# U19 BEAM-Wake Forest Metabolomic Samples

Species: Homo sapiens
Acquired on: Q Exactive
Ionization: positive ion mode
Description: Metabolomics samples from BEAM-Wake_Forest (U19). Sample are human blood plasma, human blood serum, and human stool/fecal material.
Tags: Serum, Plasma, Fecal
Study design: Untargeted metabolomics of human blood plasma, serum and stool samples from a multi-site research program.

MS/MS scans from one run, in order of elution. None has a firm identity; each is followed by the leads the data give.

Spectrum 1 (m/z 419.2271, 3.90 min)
67.0546 275 C5H7+, 81.0701 480 C6H9+, 83.0856 415 C6H11+, 93.0700 326 C7H9+, 95.0856 1000 C7H11+, 97.1012 385 C7H13+, 99.0442 539 C5H7O2+, 107.0857 463 C8H11+, 109.1012 385 C8H13+, 111.0806 255 C7H11O+, 123.0807 313 C8H11O+, 125.0964 786 C8H13O+, 145.1013 298 C11H13+, 147.1171 263 C11H15+, 189.1125 475 C9H17O4+, 213.1123 397 C11H17O4+, 215.1277 297 C11H19O4+, 227.1279 759 C12H19O4+, 245.1385 853 C12H21O5+, 251.1800 255 C19H23+, 365.2842 314, 385.2204 274
Interpretation: Best ion formula, uncertain: C20H35O9+.

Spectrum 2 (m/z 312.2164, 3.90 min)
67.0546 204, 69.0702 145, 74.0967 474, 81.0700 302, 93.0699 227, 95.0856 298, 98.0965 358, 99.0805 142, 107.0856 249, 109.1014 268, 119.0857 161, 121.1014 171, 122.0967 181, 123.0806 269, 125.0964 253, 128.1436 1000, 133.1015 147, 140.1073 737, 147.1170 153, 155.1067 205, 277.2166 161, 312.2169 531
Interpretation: Ranked ion formulas (unconfirmed): C17H30NO4+ (96% of fragment height). If C17H30NO4+: main product ions: 155.1067 C9H15O2+, 147.1170 C11H15+, 133.1015 C10H13+, 125.0964 C8H13O+, 123.0806 C8H11O+, 121.1014 C9H13+, 119.0857 C9H11+, 109.1014 C8H13+, 107.0856 C8H11+, 99.0805 C6H11O+, 95.0856 C7H11+, 93.0699 C7H9+, 81.0700 C6H9+, 69.0702 C5H9+, 67.0546 C5H7+.

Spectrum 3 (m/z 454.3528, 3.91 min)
81.0700 268 C6H9+, 93.0699 304 C7H9+, 95.0856 551 C7H11+, 105.0700 212 C8H9+, 107.0856 414 C8H11+, 109.1013 266 C8H13+, 119.0858 265 C9H11+, 121.1015 283 C9H13+, 133.1014 233 C10H13+, 145.1014 385 C11H13+, 149.0964 250 C10H13O+, 157.1013 210 C12H13+, 159.1170 256 C12H15+, 169.1013 323 C13H13+, 239.1794 294 C18H23+, 251.1794 750, 283.2055 322, 347.2737 356, 365.2839 1000 C26H37O+ (loss of H11NO4), 366.2874 284, 383.2947 697 C26H39O2+ (loss of H9NO3), 401.3050 432 C26H41O3+ (loss of 2 H2O + NH3)
Interpretation: Likely formula C26H44O5 ([M+NH4]+, ion C26H48NO5+). Class: Steroids and steroid derivatives. Estimated probability 0.88.

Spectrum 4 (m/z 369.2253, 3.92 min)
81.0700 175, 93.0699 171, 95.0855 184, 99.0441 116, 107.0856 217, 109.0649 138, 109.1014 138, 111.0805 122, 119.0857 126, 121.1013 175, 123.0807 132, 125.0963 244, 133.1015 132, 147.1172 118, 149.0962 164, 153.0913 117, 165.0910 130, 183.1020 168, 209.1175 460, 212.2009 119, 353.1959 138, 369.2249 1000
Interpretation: Fragments with one fitting formula: 153.0913 C9H13O2+, 149.0962 C10H13O+, 147.1172 C11H15+, 133.1015 C10H13+, 125.0963 C8H13O+, 123.0807 C8H11O+, 121.1013 C9H13+, 119.0857 C9H11+, 111.0805 C7H11O+, 109.1014 C8H13+, 109.0649 C7H9O+, 107.0856 C8H11+, 99.0441 C5H7O2+, 95.0855 C7H11+, 93.0699 C7H9+, 81.0700 C6H9+.

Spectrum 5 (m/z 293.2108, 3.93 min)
67.0546 304 C5H7+, 81.0700 529 C6H9+, 93.0699 518 C7H9+, 95.0856 669 C7H11+, 99.0442 420 C5H7O2+, 105.0700 345 C8H9+, 107.0856 522 C8H11+, 109.0650 306 C7H9O+, 109.1013 389 C8H13+, 119.0857 472 C9H11+, 121.1014 413 C9H13+, 123.0807 490 C8H11O+, 125.0963 372 C8H13O+, 127.1120 494 C8H15O+, 133.1015 383 C10H13+, 137.0965 369 C9H13O+, 140.0380 1000, 147.1171 363 C11H15+, 149.0964 421 C10H13O+, 151.1120 424 C10H15O+, 275.2006 521 C18H27O2+ (loss of H2O), 293.2104 488 precursor
Interpretation: Ion formula C18H29O3+; adduct and structure open. Class: Fatty Acyls. Estimated probability 1.00.

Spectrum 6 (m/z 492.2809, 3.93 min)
59.0496 146 C3H7O+, 81.0700 200 C6H9+, 83.0856 239 C6H11+, 85.0285 144 C4H5O2+, 109.1014 171 C8H13+, 111.0806 174 C7H11O+, 125.0965 188 C8H13O+, 133.1015 151 C10H13+, 145.1015 144 C11H13+, 163.1118 206 C11H15O+, 167.1068 264 C10H15O2+, 175.0970 147 C8H15O4+, 181.1226 210 C11H17O2+, 191.1071 250 C12H15O2+, 209.1175 148 C12H17O3+, 213.1125 1000 C11H17O4+, 227.1279 690 C12H19O4+, 231.1228 249 C11H19O5+, 269.1385 152 C14H21O5+, 283.1540 353 C15H23O5+, 439.2326 261 C23H35O8+ (loss of 2 H2O + NH3), 457.2435 368 C23H37O9+ (loss of H2O + NH3)
Interpretation: Best ion formula, uncertain: C23H42NO10+.

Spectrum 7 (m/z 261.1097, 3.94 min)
71.0495 47 C4H7O+, 81.0700 10 C6H9+, 93.0699 8 C7H9+, 95.0856 22 C7H11+, 97.0649 6 C6H9O+, 99.0441 103 C5H7O2+, 99.0804 8 C6H11O+, 107.0857 17 C8H11+, 109.1014 21 C8H13+, 121.1015 10 C9H13+, 125.0964 7 C8H13O+, 139.0735 8 C6H12NaO2+, 149.1328 30 C11H17+, 167.1432 160, 185.1541 14, 227.1643 40, 244.2059 7, 261.1098 1000 precursor
Interpretation: Likely formula C13H18O4 ([M+Na]+, ion C13H18NaO4+). Class: Benzene and substituted derivatives. This ion alone may not settle the call. Estimated probability 0.91.

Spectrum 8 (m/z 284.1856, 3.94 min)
59.0496 352 C3H7O+, 67.0547 133 C5H7+, 69.0703 131 C5H9+, 71.0858 185 C5H11+, 81.0701 237 C6H9+, 89.0598 212, 93.0699 153 C7H9+, 95.0856 243 C7H11+, 97.0650 129 C6H9O+, 99.0440 159 C5H7O2+, 99.0805 280 C6H11O+, 105.0336 160 C7H5O+, 107.0856 259 C8H11+, 109.1013 200 C8H13+, 111.0808 137 C7H11O+, 119.0860 166 C9H11+, 121.1014 198 C9H13+, 125.0963 236 C8H13O+, 133.1018 115 C10H13+, 163.0754 1000, 249.1492 146 C15H21O3+ (loss of H2O + NH3), 249.1848 205
Interpretation: Likely formula C15H22O4 ([M+NH4]+, ion C15H26NO4+). Estimated probability 0.97.

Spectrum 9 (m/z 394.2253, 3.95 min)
67.0546 762 C5H7+, 69.0702 339 C5H9+, 81.0700 989 C6H9+, 93.0699 694 C7H9+, 95.0856 1000 C7H11+, 99.0441 335 C5H7O2+, 99.0806 349 C6H11O+, 107.0856 748 C8H11+, 109.1013 827 C8H13+, 119.0858 452 C9H11+, 121.1014 578 C9H13+, 123.0807 471 C8H11O+, 125.0964 813 C8H13O+, 127.1120 366 C8H15O+, 133.1015 429 C10H13+, 135.1171 346 C10H15+, 149.0963 375 C10H13O+, 155.1067 431 C9H15O2+, 277.2162 633, 279.2316 358, 349.1645 447, 359.1885 418 C18H31O5S+ (loss of H2O + NH3)
Interpretation: Likely formula C18H32O6S ([M+NH4]+, ion C18H36NO6S+). Estimated probability 0.86.

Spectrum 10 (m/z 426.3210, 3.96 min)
59.0496 288 C3H7O+, 81.0701 401 C6H9+, 83.0493 239 C5H7O+, 93.0700 299 C7H9+, 95.0856 388 C7H11+, 99.0441 407 C5H7O2+, 107.0856 413 C8H11+, 109.0650 285 C7H9O+, 109.1014 414 C8H13+, 119.0859 281 C9H11+, 121.1014 291 C9H13+, 123.0807 278 C8H11O+, 125.0964 398 C8H13O+, 133.1015 330 C10H13+, 137.0964 238 C9H13O+, 145.1014 241 C11H13+, 147.1171 271 C11H15+, 159.1170 242 C12H15+, 161.1326 282 C12H17+, 355.2634 1000 C24H35O2+ (loss of H9NO3), 356.2668 255, 373.2740 720 C24H37O3+ (loss of 2 H2O + NH3)
Interpretation: [M+NH4]+ of C24H40O5; a weak lead is cholic acid, CC(CCC(=O)O)C1CCC2C3C(O)CC4CC(O)CCC4(C)C3CC(O)C12C or something close to it. Estimated probability 0.58.

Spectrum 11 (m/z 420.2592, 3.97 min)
67.0546 109 C5H7+, 81.0700 147 C6H9+, 83.0857 100 C6H11+, 93.0700 105 C7H9+, 95.0856 844 C7H11+, 97.1013 259 C7H13+, 107.0857 189 C8H11+, 109.1014 172 C8H13+, 123.0807 146 C8H11O+, 125.0964 401 C8H13O+, 135.0808 104 C9H11O+, 141.0914 136 C8H13O2+, 149.0599 152 C9H9O2+, 171.1016 97 C9H15O3+, 189.1125 283 C9H17O4+, 213.1122 100 C11H17O4+, 215.1279 277 C11H19O4+, 227.1278 1000 C12H19O4+, 228.1317 106, 245.1383 394 C12H21O5+, 385.2216 565 C20H33O7+ (loss of H2O + NH3), 386.2256 139
Interpretation: Best ion formula, uncertain: C20H38NO8+.

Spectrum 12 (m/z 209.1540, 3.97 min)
71.0494 279 C4H7O+, 81.0700 147 C6H9+, 85.0649 126 C5H9O+, 93.0699 216 C7H9+, 95.0856 160 C7H11+, 99.0441 470 C5H7O2+, 105.0336 545 C7H5O+, 105.0700 136 C8H9+, 107.0856 198 C8H11+, 109.0649 132 C7H9O+, 109.1014 137 C8H13+, 119.0858 137 C9H11+ (loss of C4H10O2), 123.0806 668 C8H11O+ (loss of C5H10O), 133.1015 376 C10H13+ (loss of C3H8O2), 135.0807 165 C9H11O+ (loss of C4H10O), 135.1171 106 C10H15+ (loss of C3H6O2), 149.0598 1000, 149.1326 132 C11H17+ (loss of C2H4O2), 151.1119 434 C10H15O+ (loss of C3H6O), 153.0911 210 C9H13O2+ (loss of C4H8), 173.1326 155 C13H17+ (loss of 2 H2O), 209.1540 158 precursor
Interpretation: Likely formula C13H20O2 ([M+H]+, ion C13H21O2+). Estimated probability 0.92.

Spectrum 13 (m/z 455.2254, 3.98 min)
81.0700 25 C6H9+, 83.0857 19 C6H11+, 93.0700 21 C7H9+, 97.1013 81 C7H13+, 107.0857 47 C8H11+, 121.1014 18 C9H13+, 125.0964 144 C8H13O+, 135.0808 21 C9H11O+, 153.0910 19 C9H13O2+, 171.1017 58 C9H15O3+, 189.1125 95 C9H17O4+, 211.0944 427 C9H16NaO4+, 212.0978 44, 245.1384 103 C12H21O5+, 267.1203 312 C12H20NaO5+, 268.1240 40, 455.2253 1000 precursor
Interpretation: Best ion formula, uncertain: C21H36NaO9+.

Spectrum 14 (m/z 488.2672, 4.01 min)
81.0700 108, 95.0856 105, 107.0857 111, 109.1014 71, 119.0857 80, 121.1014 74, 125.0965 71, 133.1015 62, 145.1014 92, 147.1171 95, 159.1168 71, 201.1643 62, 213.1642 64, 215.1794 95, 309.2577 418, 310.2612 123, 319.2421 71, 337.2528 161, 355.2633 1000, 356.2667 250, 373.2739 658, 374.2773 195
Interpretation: Likely formula C24H38O7S ([M+NH4]+, ion C24H42NO7S+).

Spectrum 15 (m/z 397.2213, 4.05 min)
55.0547 266 C4H7+, 67.0546 305 C5H7+, 79.0545 157 C6H7+, 81.0701 260 C6H9+, 83.0857 176 C6H11+, 93.0699 250 C7H9+, 95.0855 182 C7H11+, 97.1013 769 C7H13+, 99.0441 146 C5H7O2+, 107.0856 392 C8H11+, 109.1013 198 C8H13+, 121.1013 163 C9H13+, 123.0807 138 C8H11O+, 125.0964 1000 C8H13O+, 127.1119 139 C8H15O+, 135.0809 162 C9H11O+, 153.0911 207 C9H13O2+, 171.1016 356 C9H15O3+, 189.1125 543 C9H17O4+, 227.1278 594 C12H19O4+, 245.1382 191 C12H21O5+, 397.2217 439 precursor
Interpretation: Best ion formula, uncertain: C21H33O7+. This ion alone may not settle the call. Estimated probability 0.77.

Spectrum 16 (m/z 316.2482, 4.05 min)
59.0496 404 C3H7O+, 67.0546 226 C5H7+, 71.0858 236 C5H11+, 81.0701 432 C6H9+, 93.0699 530 C7H9+, 95.0856 1000 C7H11+, 107.0857 273 C8H11+, 109.1014 372 C8H13+, 111.0806 305 C7H11O+, 121.1013 276 C9H13+, 135.1172 217 C10H15+, 139.0757 484 C8H11O2+, 149.0599 247 C9H9O2+, 153.0910 233 C9H13O2+, 167.0705 257 C9H11O3+, 185.0813 486, 190.1231 237, 201.1645 313 C15H21+, 219.1744 358 C15H23O+ (loss of C2H11NO3), 237.1850 930 C15H25O2+ (loss of C2H9NO2), 263.1643 295, 265.1799 361
Interpretation: Likely formula C17H30O4 ([M+NH4]+, ion C17H34NO4+). Estimated probability 0.86.

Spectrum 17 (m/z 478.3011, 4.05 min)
55.0547 104 C4H7+, 59.0496 1000 C3H7O+, 81.0701 179 C6H9+, 83.0493 176 C5H7O+, 93.0698 109 C7H9+, 95.0856 118 C7H11+, 99.0805 115 C6H11O+, 105.0700 106 C8H9+, 107.0857 132 C8H11+, 119.0857 125 C9H11+, 121.1015 111 C9H13+, 123.0555 364, 123.0807 107 C8H11O+, 125.0964 251 C8H13O+, 227.1279 292 C12H19O4+, 245.1386 138 C12H21O5+, 255.0976 281, 286.2166 212, 330.2064 235 C20H28NO3+, 347.2339 173, 415.2321 132 C21H35O8+ (loss of C2H9NO), 418.2588 380
Interpretation: Best ion formula, uncertain: C23H44NO9+. This scan alone may not settle the call. Estimated probability 0.86.

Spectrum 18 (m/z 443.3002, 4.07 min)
59.0496 360 C3H7O+, 71.0495 636 C4H7O+, 81.0700 1000 C6H9+, 85.0649 482 C5H9O+, 93.0700 575 C7H9+, 95.0856 992 C7H11+, 99.0442 697 C5H7O2+, 99.0805 569 C6H11O+, 105.0700 392 C8H9+, 107.0857 839 C8H11+, 109.0650 379 C7H9O+, 109.1013 607 C8H13+, 119.0858 542 C9H11+, 121.1013 439 C9H13+, 123.0806 456 C8H11O+, 125.0965 462 C8H13O+, 127.1121 367 C8H15O+, 133.1016 630 C10H13+, 145.1013 483 C11H13+, 149.0963 414 C10H13O+, 151.1119 400 C10H15O+, 155.1070 350 C9H15O2+
Interpretation: Best ion formula, uncertain: C24H43O7+. This scan alone may not settle the call. Estimated probability 0.69.

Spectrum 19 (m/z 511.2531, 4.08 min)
59.0497 250 C3H7O+, 81.0701 357 C6H9+, 93.0700 183 C7H9+, 95.0856 278 C7H11+, 99.0441 180 C5H7O2+, 99.0806 216 C6H11O+, 107.0856 386 C8H11+, 109.0650 256 C7H9O+, 109.1014 341 C8H13+, 121.0651 210 C8H9O+, 121.1015 191 C9H13+, 125.0966 263 C8H13O+, 133.1013 234 C10H13+, 145.1014 204 C11H13+, 149.0964 193 C10H13O+, 153.0913 192 C9H13O2+, 159.1169 196 C12H15+, 165.0911 184 C10H13O2+, 180.1022 420, 267.1204 955 C12H20NaO5+, 323.1468 310 C15H24NaO6+, 511.2524 1000 precursor
Interpretation: Best ion formula, uncertain: C24H40NaO10+. This ion alone may not settle the call. Estimated probability 0.65.

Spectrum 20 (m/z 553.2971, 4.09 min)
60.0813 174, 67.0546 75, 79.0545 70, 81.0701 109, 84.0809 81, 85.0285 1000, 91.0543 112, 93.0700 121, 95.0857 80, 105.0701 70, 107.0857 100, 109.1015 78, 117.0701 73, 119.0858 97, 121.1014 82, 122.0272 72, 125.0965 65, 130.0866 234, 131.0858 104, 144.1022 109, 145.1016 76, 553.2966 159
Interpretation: Ranked ion formulas (unconfirmed): C24H45N2O12+ (96% of fragment height). If C24H45N2O12+: main product ions: 145.1016 C11H13+, 144.1022 C7H14NO2+, 131.0858 C10H11+, 130.0866 C6H12NO2+, 125.0965 C8H13O+, 121.1014 C9H13+, 119.0858 C9H11+, 117.0701 C9H9+, 109.1015 C8H13+, 107.0857 C8H11+, 105.0701 C8H9+, 95.0857 C7H11+, 93.0700 C7H9+, 91.0543 C7H7+, 85.0285 C4H5O2+, 84.0809 C5H10N+, 81.0701 C6H9+, 79.0545 C6H7+, 67.0546 C5H7+, 60.0813 C3H10N+.

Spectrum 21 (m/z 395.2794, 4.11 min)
81.0700 187 C6H9+, 85.0649 235 C5H9O+, 93.0700 202 C7H9+, 99.0805 207 C6H11O+, 107.0493 345 C7H7O+, 107.0856 292 C8H11+, 109.1013 240 C8H13+, 121.1014 205 C9H13+, 125.0964 582 C8H13O+, 127.1120 421 C8H15O+, 133.1014 219 C10H13+, 147.1170 192 C11H15+, 155.1068 323 C9H15O2+, 165.1275 200 C11H17O+, 189.1278 215 C13H17O+, 209.1540 208 C13H21O2+, 221.1539 193 C14H21O2+, 229.1334 197, 277.2164 187 C18H29O2+, 289.1547 1000, 290.1580 187, 295.2264 223 C18H31O3+
Interpretation: Best ion formula, uncertain: C23H39O5+. Estimated probability 0.78.

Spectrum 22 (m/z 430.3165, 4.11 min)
81.0700 388 C6H9+, 85.0649 347 C5H9O+, 93.0699 430 C7H9+, 95.0855 431 C7H11+, 99.0442 474 C5H7O2+, 107.0857 491 C8H11+, 109.1012 343 C8H13+, 121.1015 343 C9H13+, 123.0806 410 C8H11O+, 125.0964 1000 C8H13O+, 127.1120 555 C8H15O+, 133.1015 447 C10H13+, 149.0962 351 C10H13O+, 155.1068 523 C9H15O2+, 163.1118 359 C11H15O+, 165.1277 346 C11H17O+, 189.1279 317 C13H17O+, 221.1536 390 C14H21O2+, 247.1693 338, 295.2270 335 C18H31O3+, 377.2688 972 C23H37O4+ (loss of 2 H2O + NH3), 395.2799 499 C23H39O5+ (loss of H2O + NH3)
Interpretation: Likely formula C23H40O6 ([M+NH4]+, ion C23H44NO6+). Estimated probability 0.88.
